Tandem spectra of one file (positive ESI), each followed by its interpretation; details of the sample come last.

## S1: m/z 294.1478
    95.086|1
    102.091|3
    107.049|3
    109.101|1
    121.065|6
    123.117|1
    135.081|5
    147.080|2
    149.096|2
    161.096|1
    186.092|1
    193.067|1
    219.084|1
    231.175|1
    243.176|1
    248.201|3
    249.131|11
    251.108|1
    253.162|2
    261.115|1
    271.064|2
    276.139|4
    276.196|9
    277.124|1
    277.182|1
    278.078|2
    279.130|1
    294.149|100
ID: Ion formula probably C19H20NO2+. Possibly formed in the source. RT = 212 s

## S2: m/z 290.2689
    56.050|6 C3H6N+
    57.070|4 C4H9+
    58.066|5 C3H8N+
    69.070|1
    71.086|3 C5H11+
    74.060|8 C3H8NO+
    74.097|4 C4H12N+
    85.101|1
    88.076|8 C4H10NO+
    95.086|2
    109.101|1
    118.087|4 C5H12NO2+
    122.081|9 C4H12NO3+
    171.081|1
    199.148|1
    217.069|2
    227.144|1
    231.084|3
    242.248|38 C15H32NO+
    243.253|3
    244.172|1
    245.100|6
    245.154|3
    249.131|4
    255.138|1
    263.115|1
    273.149|4
    290.269|100 precursor
ID: C16H36NO3+; most likely C16H35NO3 as [M+H]+. No structure assigned. RT = 213 s.
Possible structures for C16H35NO3 [M+H]+ (probability): 0.49 N,N-bis(2-hydroxyethyl)dodecan-1-amine oxide, CCCCCCCCCCCC[N+]([O-])(CCO)CCO; 0.51 other

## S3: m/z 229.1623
    55.055|2 C4H7+
    57.070|2 C4H9+
    62.990|2 CH3OS+
    67.055|2 C5H7+
    69.070|5 C5H9+
    71.086|1 C5H11+
    73.011|2 C3H5S+
    77.006|5 C2H5OS+
    81.070|6 C6H9+
    83.086|9 C6H11+
    87.026|1 C4H7S+
    91.021|10 C3H7OS+
    95.086|8 C7H11+
    97.101|7 C7H13+
    105.037|3 C4H9OS+
    109.101|11 C8H13+
    111.117|2 C8H15+
    119.053|1 C5H11OS+
    121.101|1 C9H13+
    123.117|15 C9H15+
    125.133|2 C9H17+
    133.068|1 C6H13OS+
    137.133|2 C10H17+
    139.148|1 C10H19+
    173.099|1
    177.164|1
    179.180|5 C13H23+
    229.162|100 precursor
ID: C13H25OS+; most likely C13H24OS as [M+H]+. No structure assigned. RT = 211 s

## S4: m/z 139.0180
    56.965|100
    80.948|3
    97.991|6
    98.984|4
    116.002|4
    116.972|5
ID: Reads as inorganic or metal-containing ion. RT = 211 s

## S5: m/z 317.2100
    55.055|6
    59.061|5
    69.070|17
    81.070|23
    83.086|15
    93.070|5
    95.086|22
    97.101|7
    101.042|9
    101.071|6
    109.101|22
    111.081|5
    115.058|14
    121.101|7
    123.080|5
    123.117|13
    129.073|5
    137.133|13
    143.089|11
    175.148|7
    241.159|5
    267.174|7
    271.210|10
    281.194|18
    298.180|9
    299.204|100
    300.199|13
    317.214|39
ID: Ion formula probably C20H29O3+. RT = 213 s

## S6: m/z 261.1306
    77.006|2 C2H5OS+
    81.070|2 C6H9+
    95.086|2 C7H11+
    119.085|2 C9H11+
    124.112|2
    131.086|2 C10H11+
    143.086|5 C11H11+
    145.102|2 C11H13+
    155.086|5 C12H11+
    157.102|4 C12H13+
    161.042|2 C10H9S+
    169.102|5 C13H13+
    171.117|2 C13H15+
    183.117|2 C14H15+
    185.133|7 C14H17+
    187.149|4 C14H19+
    199.149|4 C15H19+
    201.073|6 C13H13S+
    209.133|2 C16H17+
    211.148|18 C16H19+
    212.153|2
    215.146|12
    217.162|2
    220.171|4
    233.153|2
    243.117|5
    243.139|4
    261.131|100 precursor
ID: Ion formula probably C16H21OS+. This scan alone may not settle the call. RT = 211 s

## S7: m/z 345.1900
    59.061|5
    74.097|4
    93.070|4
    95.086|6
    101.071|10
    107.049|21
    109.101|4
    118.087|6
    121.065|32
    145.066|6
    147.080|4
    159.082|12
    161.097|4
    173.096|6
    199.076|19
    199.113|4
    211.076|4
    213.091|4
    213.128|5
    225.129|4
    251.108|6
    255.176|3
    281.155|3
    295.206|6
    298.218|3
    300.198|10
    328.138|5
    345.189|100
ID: Fragments with one fitting formula: 118.087 C5H12NO2+, 109.101 C8H13+, 101.071 C4H9N2O+, 95.086 C7H11+, 93.070 C7H9+, 74.097 C4H12N+, 59.061 C2H7N2+. RT = 212 s

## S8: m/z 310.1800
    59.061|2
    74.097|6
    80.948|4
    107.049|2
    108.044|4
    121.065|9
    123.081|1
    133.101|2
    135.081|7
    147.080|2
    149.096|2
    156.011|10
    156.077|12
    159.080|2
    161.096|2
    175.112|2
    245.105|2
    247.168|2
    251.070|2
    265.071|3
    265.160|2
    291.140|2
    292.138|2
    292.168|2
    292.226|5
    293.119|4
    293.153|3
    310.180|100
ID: Ion formula probably C20H24NO2+. RT = 212 s

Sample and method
Source given for the study: environmental samples
MS platform: Q Exactive
Preparation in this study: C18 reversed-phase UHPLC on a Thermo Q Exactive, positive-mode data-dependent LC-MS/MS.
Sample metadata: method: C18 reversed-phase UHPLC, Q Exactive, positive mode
Title: EMP 500 Metabolomics
Tags: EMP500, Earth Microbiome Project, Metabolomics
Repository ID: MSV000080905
